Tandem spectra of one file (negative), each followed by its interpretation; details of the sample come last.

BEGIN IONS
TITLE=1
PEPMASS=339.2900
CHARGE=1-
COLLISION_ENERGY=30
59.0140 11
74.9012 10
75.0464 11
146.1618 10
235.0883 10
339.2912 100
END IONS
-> Tentative composition C21H39O3-. A better scan would help confirm this. Retention 6.2 min.

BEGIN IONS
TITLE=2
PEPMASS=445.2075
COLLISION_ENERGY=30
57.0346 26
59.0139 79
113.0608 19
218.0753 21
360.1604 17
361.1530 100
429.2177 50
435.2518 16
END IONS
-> Tentative composition C21H33O10-. A better scan would help confirm this. The spectrum may be mixed. Retention 6.2 min.

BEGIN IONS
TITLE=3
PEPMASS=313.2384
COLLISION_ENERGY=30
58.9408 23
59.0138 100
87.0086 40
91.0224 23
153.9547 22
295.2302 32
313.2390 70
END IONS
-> The ion is C18H33O4-. A better scan would help confirm this. Estimated probability 0.97. The spectrum may be mixed. Retention 6.2 min.
Peak assignments: 59.0138 C2H3O2-; 87.0086 C3H3O3-; 313.2390 C18H33O4- precursor

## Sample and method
Species: Caenorhabditis elegans
Instrument: Thermo Orbitrap ID-X Tribrid
Method: negative mode lipidomics, C18
Time: day 1 adult
Medium: NGM plates with OP50, 51 mM NaCl
Material: whole worms (day 1 adults)
Genotype: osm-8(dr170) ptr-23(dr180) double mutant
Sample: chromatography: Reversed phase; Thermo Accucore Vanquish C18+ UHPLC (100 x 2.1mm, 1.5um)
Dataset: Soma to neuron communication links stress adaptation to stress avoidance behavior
